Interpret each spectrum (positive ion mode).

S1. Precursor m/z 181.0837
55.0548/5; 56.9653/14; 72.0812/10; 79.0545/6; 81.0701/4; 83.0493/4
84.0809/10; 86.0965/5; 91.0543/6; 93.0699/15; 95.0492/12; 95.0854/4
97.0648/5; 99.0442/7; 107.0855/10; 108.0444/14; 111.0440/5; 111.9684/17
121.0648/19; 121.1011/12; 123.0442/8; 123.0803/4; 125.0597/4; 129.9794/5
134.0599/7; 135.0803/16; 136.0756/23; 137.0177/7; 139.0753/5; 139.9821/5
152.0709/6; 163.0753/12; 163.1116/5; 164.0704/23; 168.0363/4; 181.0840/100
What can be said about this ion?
Small ions: 95.0854 C7H11+, 81.0701 C6H9+, 72.0812 C4H10N+, 55.0548 C4H7+. tR 1.3 min.

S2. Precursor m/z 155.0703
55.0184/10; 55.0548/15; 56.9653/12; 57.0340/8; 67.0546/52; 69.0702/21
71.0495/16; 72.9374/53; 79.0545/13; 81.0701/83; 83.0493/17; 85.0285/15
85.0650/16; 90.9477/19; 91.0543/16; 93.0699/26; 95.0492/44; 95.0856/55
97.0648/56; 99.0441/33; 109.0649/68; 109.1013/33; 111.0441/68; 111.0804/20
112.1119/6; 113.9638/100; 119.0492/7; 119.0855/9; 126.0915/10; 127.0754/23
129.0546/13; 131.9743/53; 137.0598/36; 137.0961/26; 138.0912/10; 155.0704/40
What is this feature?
Ion formula C8H11O3+; adduct and structure open. tR 1.2 min.
Fragment ions: m/z 55.0184 C3H3O+ (C5H8O2 lost) | m/z 55.0548 C4H7+ (C4H4O3 lost) | m/z 57.0340 C3H5O+ (C5H6O2 lost) | m/z 67.0546 C5H7+ (C3H4O3 lost) | m/z 69.0702 C5H9+ (C3H2O3 lost) | m/z 71.0495 C4H7O+ (C4H4O2 lost) | m/z 79.0545 C6H7+ (C2H4O3 lost) | m/z 81.0701 C6H9+ (C2H2O3 lost) | m/z 83.0493 C5H7O+ (C3H4O2 lost) | m/z 85.0285 C4H5O2+ (C4H6O lost) | m/z 85.0650 C5H9O+ (C3H2O2 lost) | m/z 91.0543 C7H7+ (CH2O2 + H2O lost) | m/z 93.0699 C7H9+ (CH2O3 lost) | m/z 95.0492 C6H7O+ (C2H4O2 lost) | m/z 97.0648 C6H9O+ (C2H2O2 lost) | m/z 99.0441 C5H7O2+ (C3H4O lost) | m/z 109.0649 C7H9O+ (CH2O2 lost) | m/z 111.0441 C6H7O2+ (C2H4O lost) | m/z 111.0804 C7H11O+ (CO2 lost) | m/z 119.0492 C8H7O+ (2 H2O lost) | m/z 127.0754 C7H11O2+ (CO lost) | m/z 129.0546 C6H9O3+ (C2H2 lost) | m/z 137.0598 C8H9O2+ (H2O lost) | m/z 155.0704 precursor

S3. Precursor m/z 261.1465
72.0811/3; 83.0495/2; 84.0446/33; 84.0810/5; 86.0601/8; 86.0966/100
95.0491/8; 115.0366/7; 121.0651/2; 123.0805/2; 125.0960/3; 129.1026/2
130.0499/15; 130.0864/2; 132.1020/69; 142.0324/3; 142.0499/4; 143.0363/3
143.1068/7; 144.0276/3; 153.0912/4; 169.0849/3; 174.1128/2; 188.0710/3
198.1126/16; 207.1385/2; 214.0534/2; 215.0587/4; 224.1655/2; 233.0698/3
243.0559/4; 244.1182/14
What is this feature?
Tentatively gamma-Glutamylleucine, CC(C)CC(NC(=O)CCC(N)C(=O)O)C(=O)O or a related isomer (C11H20N2O5, [M+H]+). tR 1.2 min.
Fragment ions: m/z 84.0446 C4H6NO+ (C7H15NO4 lost) | m/z 84.0810 C5H10N+ (C6H11NO5 lost) | m/z 86.0601 C4H8NO+ (C7H13NO4 lost) | m/z 86.0966 C5H12N+ (C6H9NO5 lost) | m/z 95.0491 C6H7O+ (C5H14N2O4 lost) | m/z 130.0499 C5H8NO3+ (C6H13NO2 lost) | m/z 132.1020 C6H14NO2+ (C5H7NO3 lost) | m/z 142.0499 C6H8NO3+ (C5H13NO2 lost) | m/z 143.1068 C8H15O2+ (C3H6N2O3 lost) | m/z 153.0912 C9H13O2+ (C2H8N2O3 lost) | m/z 198.1126 C10H16NO3+ (CH5NO2 lost) | m/z 244.1182 C11H18NO5+ (NH3 lost)
Structure candidates for C11H20N2O5 [M+H]+, most likely first: gamma-Glutamylleucine, CC(C)CC(NC(=O)CCC(N)C(=O)O)C(=O)O 52% | gamma-Glu-Ile, CCC(C)C(NC(=O)CCC(N)C(=O)O)C(=O)O 14% | other 34%

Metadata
Source: Homo sapiens
Instrument: Q Exactive
Clinical group: healthy
Extract: ethanol-water (9:1)
Method: C18 positive ESI, Q Exactive
Material: feces
Study: Amerindians UrbanizationGradient
Accession: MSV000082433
